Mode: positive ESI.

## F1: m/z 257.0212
56.9352 4
89.9517 5
90.0120 4
140.0682 11
165.0097 9 C9H6ClO+ (loss of C2H4O4)
179.0331 5 C9H7O4+ (loss of C2H3ClO)
183.0207 6 C9H8ClO2+ (loss of C2H2O3)
197.0019 6
211.0156 49 C10H8ClO3+ (loss of CH2O2)
214.0032 48 C9H7ClO4+•
222.0530 5
229.0263 78 C10H10ClO4+ (loss of CO)
257.0214 100 C11H10ClO5+ precursor
Interpretation: Best ion formula, uncertain: C11H10ClO5+. (p = 0.78). Retention 104 s.

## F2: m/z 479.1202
57.9965 3
255.2917 4
302.0414 13 C15H10O7+•
315.0432 3
317.0655 100 C16H13O7+ (loss of C6H10O5)
479.1181 11 C22H23O12+ precursor
Interpretation: Best ion formula, uncertain: C22H23O12+. Likely class: Flavonoids. (p = 0.73). Retention 163 s.
Candidates, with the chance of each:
- Petunidin 3-galactoside, COc1cc(-c2[o+]c3cc(O)cc(O)c3cc2OC2OC(CO)C(O)C(O)C2O)cc(O)c1O as [M]+ 0.10
- COc1c(O)cc(-c2cc(=O)c3c(O)cc(O)cc3o2)cc1OC1OC(CO)C(O)C(O)C1O as [M+H]+ 0.08
- Isorhamnetin-3-O-glucoside, COc1cc(-c2oc3cc(O)cc(O)c3c(=O)c2OC2OC(CO)C(O)C(O)C2O)ccc1O as [M+H]+ 0.06
- COc1cc2oc(-c3ccc(OC4OC(CO)C(O)C(O)C4O)c(O)c3)cc(=O)c2c(O)c1O as [M+H]+ 0.04
- something else 0.72

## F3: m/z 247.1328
119.0854 6 C9H11+ (loss of C6H8O3)
124.0867 14
131.0851 9 C10H11+ (loss of C5H8O3)
135.0803 7 C9H11O+ (loss of C6H8O2)
145.1008 8 C11H13+ (loss of C4H6O3)
147.0802 9 C10H11O+ (loss of C5H8O2)
149.0960 6 C10H13O+ (loss of C5H6O2)
153.0178 8
159.1162 9 C12H15+ (loss of C3H4O3)
163.0751 8 C10H11O2+ (loss of C5H8O)
173.1322 10 C13H17+ (loss of C2H2O3)
175.0755 31 C11H11O2+ (loss of C4H8O)
183.1160 10 C14H15+ (loss of CH2O2 + H2O)
191.1061 8 C12H15O2+ (loss of C3H4O)
201.1272 26 C14H17O+ (loss of CH2O2)
219.1371 10 C14H19O2+ (loss of CO)
229.1203 32
247.1322 100 C15H19O3+ precursor
Interpretation: The ion is C15H19O3+. (p = 1.00). Retention 132 s.

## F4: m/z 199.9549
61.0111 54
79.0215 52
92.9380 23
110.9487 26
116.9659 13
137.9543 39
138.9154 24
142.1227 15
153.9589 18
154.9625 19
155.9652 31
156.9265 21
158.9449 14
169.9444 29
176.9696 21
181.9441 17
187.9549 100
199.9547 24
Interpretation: Likely inorganic or metal-containing ion. (p = 0.65). Retention 28 s.

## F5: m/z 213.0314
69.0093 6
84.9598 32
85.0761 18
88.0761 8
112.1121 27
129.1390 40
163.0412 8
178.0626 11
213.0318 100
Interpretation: Formula: undetermined. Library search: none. Retention 263 s.

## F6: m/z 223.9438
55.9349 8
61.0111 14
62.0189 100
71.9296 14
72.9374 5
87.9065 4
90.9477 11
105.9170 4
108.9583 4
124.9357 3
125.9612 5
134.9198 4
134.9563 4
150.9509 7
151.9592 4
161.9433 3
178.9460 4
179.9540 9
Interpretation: Likely inorganic or metal-containing ion. (p = 0.80). Retention 32 s.

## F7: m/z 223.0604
85.0364 1
111.0438 3 C6H7O2+ (loss of C5H4O3)
121.0284 11 C7H5O2+ (loss of C4H6O3)
129.0705 1
149.0235 21 C8H5O3+ (loss of C3H6O2)
153.0552 2 C8H9O3+ (loss of C3H2O2)
162.0310 4 C9H6O3+•
163.0384 10 C9H7O3+ (loss of C2H4O2)
167.0336 13 C8H7O4+ (loss of C3H4O)
176.9808 3
179.0329 2
181.0491 3 C9H9O4+ (loss of C2H2O)
190.0261 18 C10H6O4+•
191.0341 4 C10H7O4+ (loss of CH4O)
195.0654 2 C10H11O4+ (loss of CO)
207.0290 4 C10H7O5+ (loss of CH4)
208.0366 24 C10H8O5+•
223.0601 100 C11H11O5+ precursor
Interpretation: Likely Fraxidin, COc1cc2ccc(=O)oc2c(O)c1OC or a close isomer (C11H10O5, [M+H]+). Likely class: Coumarins and derivatives. (p = 0.76). Retention 117 s.
Candidates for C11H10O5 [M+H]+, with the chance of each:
- Fraxidin, COc1cc2ccc(=O)oc2c(O)c1OC 0.24
- Isofraxidin, COc1cc2ccc(=O)oc2c(OC)c1O 0.09
- 4-hydroxy-7,8-dimethoxychromen-2-one, COc1ccc2c(O)cc(=O)oc2c1OC 0.03
- something else 0.64

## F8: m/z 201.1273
64.9777 7
79.0543 7 C6H7+ (loss of C8H10O)
81.0700 5 C6H9+ (loss of C8H8O)
93.0700 7 C7H9+ (loss of C7H8O)
105.0704 19 C8H9+ (loss of C6H8O)
107.0855 11 C8H11+ (loss of C6H6O)
121.0647 9 C8H9O+ (loss of C6H8)
131.0858 14 C10H11+ (loss of C4H6O)
145.1014 18 C11H13+ (loss of C3H4O)
159.0809 28 C11H11O+ (loss of C3H6)
159.1170 6 C12H15+ (loss of C2H2O)
172.0882 6 C12H12O+•
172.9529 8
173.0962 13 C12H13O+ (loss of C2H4)
173.1328 22 C13H17+ (loss of CO)
183.1169 16 C14H15+ (loss of H2O)
186.1037 12 C13H14O+•
201.1275 100 C14H17O+ precursor
Interpretation: Best ion formula, uncertain: C14H17O+. The call may need more than this one scan. (p = 0.84). Retention 414 s.
Candidates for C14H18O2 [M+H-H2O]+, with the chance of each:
- CC1(C)C=C2CCc3cocc3C(O)C2C1 0.08
- CC1=C2CC(C)(C)C=C2C(=O)C(O)C12CC2 0.06
- C=C1CCCC2(C)C1Cc1ccoc1C2O 0.04
- C=C1CCCC2(C)C1Cc1occc1C2O 0.03
- something else 0.79

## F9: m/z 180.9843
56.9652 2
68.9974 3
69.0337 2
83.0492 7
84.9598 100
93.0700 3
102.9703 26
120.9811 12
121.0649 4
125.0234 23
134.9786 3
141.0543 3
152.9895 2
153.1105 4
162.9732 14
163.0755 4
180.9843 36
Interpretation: Reads as calcium adduct ion (CaC3H9O4S+). (p = 0.82). Retention 91 s.

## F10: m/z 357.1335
59.0496 4 C3H7O+
63.0679 3
142.0463 3
147.0441 37 C9H7O2+
161.2079 3
165.0186 16 C8H5O4+ (loss of C12H16O2)
177.0548 7 C10H9O3+ (loss of C10H12O3)
183.0289 15 C8H7O5+ (loss of C12H14O)
191.0712 3 C11H11O3+ (loss of C9H10O3)
210.2310 3
217.0857 4 C13H13O3+ (loss of C7H8O3)
237.0767 10 C12H13O5+ (loss of C8H8O)
245.0799 5 C14H13O4+ (loss of C6H8O2)
285.0762 7 C16H13O5+ (loss of C4H8O)
294.3119 3
357.1333 100 C20H21O6+ precursor
Interpretation: [M+H]+ of C20H20O6; a weak lead is CC(C)(O)C1Oc2cc3c(cc2C1O)C(=O)CC(c1ccc(O)cc1)O3 or something close to it. (p = 0.67). Retention 326 s.
Candidates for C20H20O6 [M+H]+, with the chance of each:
- CC(C)(O)C1Oc2cc3c(cc2C1O)C(=O)CC(c1ccc(O)cc1)O3 0.13
- CC1(C)Oc2cc3c(cc2C(O)C1O)C(=O)CC(c1ccc(O)cc1)O3 (in silico) 0.03
- something else 0.84

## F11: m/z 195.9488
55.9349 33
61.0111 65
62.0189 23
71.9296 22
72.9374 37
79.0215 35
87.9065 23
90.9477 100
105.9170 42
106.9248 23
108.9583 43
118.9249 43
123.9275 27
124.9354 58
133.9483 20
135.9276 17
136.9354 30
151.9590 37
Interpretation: Likely inorganic or metal-containing ion. (p = 0.80). Retention 29 s.

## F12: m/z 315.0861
161.8100 3
213.0554 5 C13H9O3+ (loss of C4H6O3)
237.0549 7 C15H9O3+ (loss of C2H6O3)
241.0479 12
247.7335 2
300.0629 79 C16H12O6+•
315.0862 100 C17H15O6+ precursor
Interpretation: [M+H]+ of C17H14O6; a weak lead is Ermanin, COc1ccc(-c2oc3cc(O)cc(O)c3c(=O)c2OC)cc1 or something close to it. Likely class: Flavonoids. (p = 0.66). Retention 350 s.
Candidates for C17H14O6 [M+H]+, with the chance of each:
- Pectolinarigenin, COc1ccc(-c2cc(=O)c3c(O)c(OC)c(O)cc3o2)cc1 0.30
- Ermanin, COc1ccc(-c2oc3cc(O)cc(O)c3c(=O)c2OC)cc1 0.10
- Jaranol, COc1cc(O)c2c(=O)c(OC)c(-c3ccc(O)cc3)oc2c1 0.08
- Pilloin, COc1cc(O)c2c(=O)cc(-c3ccc(OC)c(O)c3)oc2c1 0.05
- something else 0.47

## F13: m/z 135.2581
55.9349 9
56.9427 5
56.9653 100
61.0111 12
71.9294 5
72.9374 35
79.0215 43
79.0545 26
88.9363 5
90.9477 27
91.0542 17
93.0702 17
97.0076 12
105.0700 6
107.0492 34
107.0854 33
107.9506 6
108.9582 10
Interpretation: Formula: undetermined. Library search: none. Retention 132 s.

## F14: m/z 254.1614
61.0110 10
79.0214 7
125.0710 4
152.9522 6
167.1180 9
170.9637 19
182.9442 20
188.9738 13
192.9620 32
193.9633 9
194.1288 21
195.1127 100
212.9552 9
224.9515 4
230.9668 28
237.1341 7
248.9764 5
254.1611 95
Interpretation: Best ion formula, uncertain: C11H20N5O2+. The call may need more than this one scan. Retention 27 s.

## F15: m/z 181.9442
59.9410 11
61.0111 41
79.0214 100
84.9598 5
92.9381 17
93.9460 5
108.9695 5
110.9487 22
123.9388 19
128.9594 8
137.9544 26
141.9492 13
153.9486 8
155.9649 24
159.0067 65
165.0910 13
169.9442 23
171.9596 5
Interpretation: Likely inorganic or metal-containing ion. (p = 0.80). Retention 30 s.

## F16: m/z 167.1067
55.0547 8 C4H7+ (loss of C6H8O2)
67.0546 9 C5H7+ (loss of C5H8O2)
69.0338 89 C4H5O+ (loss of C6H10O)
69.0701 5 C5H9+ (loss of C5H6O2)
79.0542 6 C6H7+ (loss of C4H8O2)
81.0700 6 C6H9+ (loss of C4H6O2)
83.0856 9 C6H11+ (loss of C4H4O2)
84.9598 100
91.0544 5 C7H7+ (loss of C3H8O2)
93.0699 42 C7H9+ (loss of C3H6O2)
95.0854 4
102.9703 25
111.0804 13 C7H11O+ (loss of C3H4O)
120.9807 13
121.1012 18 C9H13+ (loss of CH2O2)
123.0804 4
143.9970 6
149.0235 9
Interpretation: The ion is C10H15O2+. (p = 1.00). Retention 369 s.

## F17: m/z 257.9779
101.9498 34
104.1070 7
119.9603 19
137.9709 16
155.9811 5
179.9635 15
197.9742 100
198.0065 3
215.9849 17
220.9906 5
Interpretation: Likely inorganic or metal-containing ion. (p = 0.80). Retention 28 s.

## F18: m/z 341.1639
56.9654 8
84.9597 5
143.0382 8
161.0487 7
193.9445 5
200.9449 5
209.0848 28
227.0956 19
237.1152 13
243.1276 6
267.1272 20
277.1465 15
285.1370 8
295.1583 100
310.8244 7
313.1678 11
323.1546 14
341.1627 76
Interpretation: Reads as calcium adduct ion (CaC16H29O5+). (p = 0.74). Retention 234 s.

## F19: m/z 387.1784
65.8985 2
90.0023 3
140.8639 4
167.0702 21 C9H11O3+
192.9135 3
275.1257 14 C14H20NaO4+ (loss of C6H8O2)
343.1853 3
387.1780 100 C20H28NaO6+ precursor
Interpretation: Best ion formula, uncertain: C20H28NaO6+. (p = 0.85). Retention 218 s.

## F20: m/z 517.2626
71.9423 5
89.0600 7 C4H9O2+
213.1101 26 C9H18NaO4+
232.0512 8
247.2920 8
345.1524 83 C14H26NaO8+ (loss of C9H16O3)
517.2628 100 C23H42NaO11+ precursor
Interpretation: [M+Na]+ of C23H42O11; a weak lead is CCC(C)C(CC(O)CC(=O)O)OC(=O)CC(O)CC(OC1OC(CO)C(O)C1O)C(C)CC or something close to it. Likely class: Organooxygen compounds. (p = 0.61). Retention 274 s.
Candidates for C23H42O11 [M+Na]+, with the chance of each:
- CCC(C)C(CC(O)CC(=O)O)OC(=O)CC(O)CC(OC1OC(CO)C(O)C1O)C(C)CC 0.61
- something else 0.39

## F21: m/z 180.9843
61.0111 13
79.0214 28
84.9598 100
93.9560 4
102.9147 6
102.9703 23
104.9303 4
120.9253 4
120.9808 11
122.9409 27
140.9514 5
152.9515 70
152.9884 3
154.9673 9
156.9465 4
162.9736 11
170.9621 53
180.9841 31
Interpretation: Likely inorganic or metal-containing ion. (p = 0.80). Retention 27 s.

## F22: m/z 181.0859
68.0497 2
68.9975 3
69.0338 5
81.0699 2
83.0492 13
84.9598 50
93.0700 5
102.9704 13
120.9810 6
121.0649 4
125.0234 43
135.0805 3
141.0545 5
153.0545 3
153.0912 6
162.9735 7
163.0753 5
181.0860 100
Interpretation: The ion is C10H13O3+. May be an in-source fragment. Retention 85 s.

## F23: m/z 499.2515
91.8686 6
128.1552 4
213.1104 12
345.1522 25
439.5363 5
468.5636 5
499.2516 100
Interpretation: Formula candidates: C23H40NaO10+ (score 0.16, explains 48%). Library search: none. Retention 343 s.

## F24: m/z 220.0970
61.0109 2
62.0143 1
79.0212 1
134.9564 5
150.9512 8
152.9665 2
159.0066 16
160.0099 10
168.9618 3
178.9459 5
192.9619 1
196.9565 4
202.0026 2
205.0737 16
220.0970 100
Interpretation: Best ion formula, uncertain: C12H14NO3+. Retention 45 s.

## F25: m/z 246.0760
83.0495 2
128.0259 2
157.9686 2
214.9524 2
216.0291 2
231.0527 83 C12H9NO4+•
246.0761 100 C13H12NO4+ precursor
Interpretation: [M+H]+ of C13H11NO4; best candidate, uncertain: Haplopine, COc1c2ccoc2nc2c(OC)c(O)ccc12. Likely class: Quinolines and derivatives. (p = 0.55). Retention 399 s.
Candidates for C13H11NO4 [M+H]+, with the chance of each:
- Haplopine, COc1c2ccoc2nc2c(OC)c(O)ccc12 0.55
- 4,7-Dimethoxyfuro[2,3-b]quinolin-8-ol, COc1ccc2c(OC)c3ccoc3nc2c1O 0.07
- COc1cc2c(OC)c3ccoc3nc2cc1O 0.04
- 4,8-dimethoxyfuro[2,3-b]quinolin-5-ol, COc1ccc(O)c2c(OC)c3ccoc3nc12 0.03
- something else 0.31

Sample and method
Mass spectrometer: Q Exactive
Run details: run type: standard; material: NIH natural products library pooled plates 8, 10, 18, 20, 28; method: ddMS2 collision energy 10 eV with in-source fragmentation
Project: IIN - Benchmarking dataset - NIH Natural Products - Dilutions and in-source fragmentation experiments
Tags: Benchmarking
Accession: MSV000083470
